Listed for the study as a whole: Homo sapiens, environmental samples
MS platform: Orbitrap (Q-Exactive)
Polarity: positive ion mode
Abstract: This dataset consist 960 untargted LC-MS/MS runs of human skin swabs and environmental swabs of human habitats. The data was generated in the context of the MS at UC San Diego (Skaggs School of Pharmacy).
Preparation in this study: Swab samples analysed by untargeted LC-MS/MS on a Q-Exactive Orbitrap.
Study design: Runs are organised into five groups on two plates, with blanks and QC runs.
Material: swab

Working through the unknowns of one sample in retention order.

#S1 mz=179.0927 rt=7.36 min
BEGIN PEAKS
[81.0452] 5 = C4H5N2+
[83.0608] 5 = C4H7N2+
[95.0608] 24 = C5H7N2+
[96.0560] 9 = C4H6N3+
[97.0764] 11 = C5H9N2+
[98.0717] 4 = C4H8N3+
[109.0764] 5 = C6H9N2+
[110.0715] 17 = C5H8N3+
[111.0802] 4
[111.0918] 8 = C6H11N2+
[111.9685] 8
[112.0872] 14 = C5H10N3+
[113.9637] 5
[116.9720] 21
[119.0493] 4
[120.0558] 8 = C6H6N3+
[121.0760] 5 = C7H9N2+
[122.0714] 10 = C6H8N3+
[124.0868] 4
[134.0711] 3
[136.0868] 18 = C7H10N3+
[137.0820] 100 = C6H9N4+
[137.1060] 7
[138.0661] 6 = C6H8N3O+
[138.0865] 6
[138.1022] 23
[139.0614] 14 = C5H7N4O+
[139.0976] 12
[139.9877] 8
[152.0817] 3
[155.9744] 5
[161.0819] 8 = C8H9N4+
[162.1022] 9
[163.0971] 6
[164.1179] 4
[179.0925] 21 = C8H11N4O+ precursor
END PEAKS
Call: C8H11N4O+; most likely C8H10N4O as [M+H]+. No structure assigned.

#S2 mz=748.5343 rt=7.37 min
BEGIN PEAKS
[83.0866] 8
[85.0770] 13
[85.1017] 100 = C6H13+
[87.0453] 22
[87.0881] 4
[87.0931] 18
[89.0601] 78 = C4H9O2+
[99.1178] 8 = C7H15+
[101.0611] 4
[115.0766] 8
[117.0913] 34 = C6H13O2+
[124.9999] 42 = C2H6O4P+
[133.0857] 40
[141.1640] 7 = C10H21+
[151.0176] 4
[169.0274] 11
[177.1128] 11 = C8H17O4+
[213.0554] 5 = C13H9O3+
[229.2189] 7
[273.2457] 6
[275.0922] 4
[309.2796] 7 = C20H37O2+
[336.2136] 4
[563.3841] 5
[591.3569] 5
[596.6777] 4
[629.4667] 9
[731.5070] 59 = C36H76O12P+
[732.5034] 27 = C35H75NO12P+
END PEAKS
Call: Ion formula probably C36H79NO12P+.

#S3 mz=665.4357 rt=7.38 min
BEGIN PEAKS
[81.0710] 2
[85.1022] 3 = C6H13+
[87.0452] 3
[89.0602] 12 = C4H9O2+
[99.0815] 2
[110.0076] 1
[113.0611] 2
[115.0763] 2 = C6H11O2+
[117.0929] 7
[133.0877] 6
[137.9031] 2
[146.9830] 4
[175.1343] 2
[190.1823] 2
[199.1719] 3
[233.1771] 4
[279.0651] 10
[295.2289] 3
[309.2835] 3
[313.2338] 18 = C16H34NaO4+
[323.0857] 12
[357.2607] 32 = C18H38NaO5+
[358.2688] 4
[367.1176] 2
[375.1983] 3
[401.2857] 19 = C20H42NaO6+
[402.2960] 3
[445.3206] 8
[447.3517] 2
[583.3585] 2
[665.4360] 100 = C32H67NaO10P+ precursor
END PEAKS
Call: C32H67NaO10P+; most likely C32H67O10P as [M+Na]+. No structure assigned. Another ion of the same compound would help confirm this.

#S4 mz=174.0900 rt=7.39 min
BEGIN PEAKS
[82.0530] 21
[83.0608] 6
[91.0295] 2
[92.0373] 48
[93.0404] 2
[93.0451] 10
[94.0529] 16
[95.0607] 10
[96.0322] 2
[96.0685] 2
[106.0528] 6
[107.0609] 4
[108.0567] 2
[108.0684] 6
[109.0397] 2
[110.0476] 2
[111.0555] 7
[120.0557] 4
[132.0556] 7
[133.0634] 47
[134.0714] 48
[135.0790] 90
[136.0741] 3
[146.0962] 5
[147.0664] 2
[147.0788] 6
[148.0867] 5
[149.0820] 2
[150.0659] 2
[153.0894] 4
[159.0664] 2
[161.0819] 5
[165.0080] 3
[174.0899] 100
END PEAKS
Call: By mass alone: 146.0962 C10H12N+.

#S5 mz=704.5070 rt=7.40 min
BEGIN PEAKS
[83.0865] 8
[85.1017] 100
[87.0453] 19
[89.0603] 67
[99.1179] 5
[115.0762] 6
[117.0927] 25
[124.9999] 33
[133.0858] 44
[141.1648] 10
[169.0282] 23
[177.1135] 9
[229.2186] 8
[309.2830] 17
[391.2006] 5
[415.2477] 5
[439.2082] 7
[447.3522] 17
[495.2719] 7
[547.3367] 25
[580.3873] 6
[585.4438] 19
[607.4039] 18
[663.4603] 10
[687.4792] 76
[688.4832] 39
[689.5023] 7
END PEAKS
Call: Neutral losses: NH3 to 687.4792. By mass alone: 115.0762 C6H11O2+, 89.0603 C4H9O2+, 85.1017 C6H13+. Commonly read as 89.0603 (polyethylene glycol unit), though other structures fit.

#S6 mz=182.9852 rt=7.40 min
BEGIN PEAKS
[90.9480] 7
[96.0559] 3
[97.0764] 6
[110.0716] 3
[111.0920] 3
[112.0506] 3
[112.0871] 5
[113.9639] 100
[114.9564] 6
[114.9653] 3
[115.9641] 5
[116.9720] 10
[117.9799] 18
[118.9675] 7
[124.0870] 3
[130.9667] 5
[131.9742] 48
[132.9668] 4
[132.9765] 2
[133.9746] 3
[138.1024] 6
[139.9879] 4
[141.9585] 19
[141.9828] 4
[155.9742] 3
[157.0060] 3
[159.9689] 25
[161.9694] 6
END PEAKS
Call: Likely inorganic or metal-containing ion.

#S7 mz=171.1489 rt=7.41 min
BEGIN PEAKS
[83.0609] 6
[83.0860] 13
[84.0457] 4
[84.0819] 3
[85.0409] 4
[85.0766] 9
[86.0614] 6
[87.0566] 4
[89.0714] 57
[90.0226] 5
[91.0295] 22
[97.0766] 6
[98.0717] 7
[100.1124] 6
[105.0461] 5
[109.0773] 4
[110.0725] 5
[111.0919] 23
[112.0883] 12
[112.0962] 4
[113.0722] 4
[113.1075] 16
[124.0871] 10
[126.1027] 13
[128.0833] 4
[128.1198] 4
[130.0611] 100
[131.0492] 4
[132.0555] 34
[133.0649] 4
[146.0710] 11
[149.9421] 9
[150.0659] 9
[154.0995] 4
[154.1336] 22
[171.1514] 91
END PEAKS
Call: By mass alone: 113.1075 C6H13N2+, 111.0919 C6H11N2+, 100.1124 C6H14N+, 97.0766 C5H9N2+, 89.0714 C3H9N2O+, 85.0766 C4H9N2+, 83.0860 C6H11+, 83.0609 C4H7N2+.

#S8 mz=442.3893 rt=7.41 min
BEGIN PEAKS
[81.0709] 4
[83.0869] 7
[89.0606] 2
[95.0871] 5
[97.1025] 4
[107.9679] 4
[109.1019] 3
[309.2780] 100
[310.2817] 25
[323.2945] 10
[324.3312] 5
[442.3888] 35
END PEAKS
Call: Tentative formulas, best first: C26H52NO4+ (39% of fragment height). The first would be C26H51NO4 as [M+H]+. Assuming C26H52NO4+: assigned ions: 323.2945 C21H39O2+, 309.2780 C20H37O2+.

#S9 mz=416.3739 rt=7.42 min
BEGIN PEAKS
[95.0861] 2
[119.0857] 4
[283.2628] 100 = C18H35O2+
[284.2661] 23
[297.2785] 21 = C19H37O2+
[298.2809] 6
[416.3730] 33 = C24H50NO4+ precursor
END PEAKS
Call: Ion formula probably C24H50NO4+.

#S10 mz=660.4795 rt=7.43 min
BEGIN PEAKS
[83.0867] 9
[85.1025] 100
[87.0451] 10 = C4H7O2+
[89.0602] 86 = C4H9O2+
[97.1026] 8
[98.9854] 6
[99.0817] 6
[101.0970] 6 = C6H13O+
[103.0864] 5
[117.0912] 50 = C6H13O2+
[125.0001] 43 = C2H6O4P+
[133.0859] 49
[169.0257] 41 = C4H10O5P+
[170.0464] 6
[173.1556] 8
[175.1349] 8
[233.1755] 10 = C12H25O4+
[234.0813] 6
[271.0280] 6
[283.2625] 87 = C18H35O2+
[284.2696] 12
[397.0164] 11
[427.3879] 7
[503.3037] 12
[541.4163] 29
[547.3787] 8 = C29H56O7P+
[569.1823] 7
[643.4550] 79 = C32H68O10P+
[644.4727] 31
[660.4754] 11 = C32H71NO10P+ precursor
END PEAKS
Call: C32H71NO10P+; most likely C32H67O10P as [M+NH4]+. No structure assigned.
Candidates for C32H67O10P [M+NH4]+, with the chance of each: bis[2-[2-(2-decoxyethoxy)ethoxy]ethyl] hydrogen phosphate, CCCCCCCCCCOCCOCCOCCOP(=O)(O)OCCOCCOCCOCCCCCCCCCC, p=0.38; not listed, p=0.62

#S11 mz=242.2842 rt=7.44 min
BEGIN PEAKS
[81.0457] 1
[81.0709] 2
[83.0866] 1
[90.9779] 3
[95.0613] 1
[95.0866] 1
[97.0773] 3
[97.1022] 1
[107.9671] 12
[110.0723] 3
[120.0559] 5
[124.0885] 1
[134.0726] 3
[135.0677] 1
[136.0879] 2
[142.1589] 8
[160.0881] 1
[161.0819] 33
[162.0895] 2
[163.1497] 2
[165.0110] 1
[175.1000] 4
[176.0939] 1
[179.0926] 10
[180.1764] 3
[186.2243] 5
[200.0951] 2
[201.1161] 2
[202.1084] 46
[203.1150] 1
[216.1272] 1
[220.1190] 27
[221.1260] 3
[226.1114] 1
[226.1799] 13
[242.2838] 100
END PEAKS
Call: Ion formula probably C16H36N+. Much of the strong signal is not assigned to this ion.

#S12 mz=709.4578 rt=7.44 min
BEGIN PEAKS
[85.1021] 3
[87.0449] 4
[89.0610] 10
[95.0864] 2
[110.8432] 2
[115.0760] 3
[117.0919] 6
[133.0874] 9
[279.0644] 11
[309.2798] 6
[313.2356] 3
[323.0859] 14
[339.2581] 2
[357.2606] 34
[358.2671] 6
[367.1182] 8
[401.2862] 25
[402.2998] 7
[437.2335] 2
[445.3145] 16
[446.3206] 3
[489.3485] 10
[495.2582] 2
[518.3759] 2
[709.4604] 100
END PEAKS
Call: By mass alone: 117.0919 C6H13O2+, 115.0760 C6H11O2+, 95.0864 C7H11+, 87.0449 C4H7O2+.

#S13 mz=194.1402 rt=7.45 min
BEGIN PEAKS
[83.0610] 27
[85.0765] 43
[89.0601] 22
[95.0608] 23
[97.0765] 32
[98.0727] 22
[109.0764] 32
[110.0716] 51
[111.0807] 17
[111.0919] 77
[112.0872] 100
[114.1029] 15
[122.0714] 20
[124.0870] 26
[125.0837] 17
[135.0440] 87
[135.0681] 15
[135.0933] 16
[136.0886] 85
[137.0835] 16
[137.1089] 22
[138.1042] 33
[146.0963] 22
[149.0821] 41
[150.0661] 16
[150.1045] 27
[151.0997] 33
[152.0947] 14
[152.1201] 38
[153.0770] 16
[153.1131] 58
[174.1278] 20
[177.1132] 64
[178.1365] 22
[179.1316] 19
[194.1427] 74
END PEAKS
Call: The ion is C9H16N5+.

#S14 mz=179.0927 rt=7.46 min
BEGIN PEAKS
[81.0452] 5 = C4H5N2+
[83.0609] 5 = C4H7N2+
[95.0608] 24 = C5H7N2+
[96.0560] 8 = C4H6N3+
[97.0764] 12 = C5H9N2+
[98.0719] 4
[109.0762] 6 = C6H9N2+
[110.0716] 22 = C5H8N3+
[111.0919] 10 = C6H11N2+
[111.9686] 5
[112.0872] 15 = C5H10N3+
[113.9640] 5
[116.9721] 16
[119.0493] 7
[120.0560] 6 = C6H6N3+
[121.0760] 7 = C7H9N2+
[122.0714] 10 = C6H8N3+
[123.0917] 4 = C7H11N2+
[124.0870] 5 = C6H10N3+
[134.0710] 4 = C7H8N3+
[136.0869] 22 = C7H10N3+
[137.0821] 100 = C6H9N4+
[137.1059] 8
[138.0677] 5
[138.0861] 6
[138.1023] 27
[139.0614] 13 = C5H7N4O+
[139.0977] 11
[139.9877] 6
[152.0819] 4 = C7H10N3O+
[155.9745] 5
[161.0820] 8 = C8H9N4+
[162.1024] 10
[163.0967] 6
[164.1181] 4
[179.0926] 23 = C8H11N4O+ precursor
END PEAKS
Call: C8H11N4O+; most likely C8H10N4O as [M+H]+. No structure assigned.

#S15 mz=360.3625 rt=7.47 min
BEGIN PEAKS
[87.0450] 5
[89.0609] 6
[91.0548] 23 = C7H7+
[107.9675] 2
[119.0857] 90 = C9H11+
[120.0891] 10
[151.0976] 2
[163.0772] 8
[174.1290] 3
[240.2686] 17 = C16H34N+
[241.2746] 2
[268.2996] 16 = C18H38N+
[269.3076] 2
[290.1432] 2
[305.1676] 2
[347.2148] 4
[360.3624] 100 = C25H46N+ precursor
END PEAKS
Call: [M]+ of C25H46N: Cetalkonium, CCCCCCCCCCCCCCCC[N+](C)(C)Cc1ccccc1, or an isomer much like it. Class: Benzene and substituted derivatives. This scan alone may not settle the call.
Candidates for C25H46N [M]+, with the chance of each: Cetalkonium, CCCCCCCCCCCCCCCC[N+](C)(C)Cc1ccccc1, p=0.90; not listed, p=0.10
